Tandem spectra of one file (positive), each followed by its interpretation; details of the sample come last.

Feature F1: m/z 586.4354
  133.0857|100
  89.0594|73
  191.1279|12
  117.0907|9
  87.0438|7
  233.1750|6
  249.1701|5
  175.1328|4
By mass alone: 89.0594 C4H9O2+, 87.0438 C4H7O2+. Often a marker: 89.0594 (polyethylene glycol unit); isomers are possible. RT 10.7 min.

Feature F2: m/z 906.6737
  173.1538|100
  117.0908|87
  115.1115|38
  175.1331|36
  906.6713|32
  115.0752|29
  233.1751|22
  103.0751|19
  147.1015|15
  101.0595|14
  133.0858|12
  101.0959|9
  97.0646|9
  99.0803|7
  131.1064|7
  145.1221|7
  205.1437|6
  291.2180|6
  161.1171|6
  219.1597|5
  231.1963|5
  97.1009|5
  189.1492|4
By mass alone: 173.1538 C10H21O2+, 161.1171 C8H17O3+, 147.1015 C7H15O3+, 117.0908 C6H13O2+, 115.0752 C6H11O2+, 101.0959 C6H13O+, 99.0803 C6H11O+, 97.0646 C6H9O+. RT 10.7 min.

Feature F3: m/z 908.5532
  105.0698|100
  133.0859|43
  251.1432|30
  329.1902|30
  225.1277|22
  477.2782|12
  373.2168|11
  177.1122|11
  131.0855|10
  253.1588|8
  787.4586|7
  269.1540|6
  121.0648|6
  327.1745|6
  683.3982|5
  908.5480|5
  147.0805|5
By mass alone: 131.0855 C10H11+, 121.0648 C8H9O+, 105.0698 C8H9+. RT 10.7 min.

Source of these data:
Organism: Escherichia coli
Instrument: Orbitrap ID-X
Preparation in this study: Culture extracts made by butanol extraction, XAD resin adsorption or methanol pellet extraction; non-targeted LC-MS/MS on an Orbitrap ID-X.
This injection: extract: XAD resin; method: Orbitrap ID-X LC-MS/MS
Study: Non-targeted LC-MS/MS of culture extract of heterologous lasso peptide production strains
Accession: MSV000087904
